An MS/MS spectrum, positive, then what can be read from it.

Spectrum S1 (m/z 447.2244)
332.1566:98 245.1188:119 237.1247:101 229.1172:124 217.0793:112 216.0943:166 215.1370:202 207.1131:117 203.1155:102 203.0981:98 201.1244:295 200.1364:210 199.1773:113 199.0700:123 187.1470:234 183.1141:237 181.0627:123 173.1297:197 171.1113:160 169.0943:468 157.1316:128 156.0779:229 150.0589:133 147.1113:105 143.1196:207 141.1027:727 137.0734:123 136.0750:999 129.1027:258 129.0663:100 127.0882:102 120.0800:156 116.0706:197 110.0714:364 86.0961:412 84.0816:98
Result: Low-mass fragments fit 147.1113 C6H15N2O2+, 141.1027 C7H13N2O+, 129.1027 C6H13N2O+, 120.0800 C8H10N+, 116.0706 C5H10NO2+, 86.0961 C5H12N+, 84.0816 C5H10N+. Commonly read as 120.0800 (phenylalanine immonium), 86.0961 (leucine or isoleucine immonium), though other structures fit. Tentative formulas, best first: C19H33N6NaO3P+ 0.16. Elutes at 2.9 min.

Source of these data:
Sample origin: Mus musculus
Instrument: maXis
Sample: method: C18 reverse phase, ESI positive, maXis Impact HD; extract: methanol-water (7:3); background: antibiotic treated (ampicillin, vancomycin, neomycin, metronidazole); treatment: vehicle gavage; material: duodenum; health: healthy
Study: Antibiotic Mice All Tissue
MassIVE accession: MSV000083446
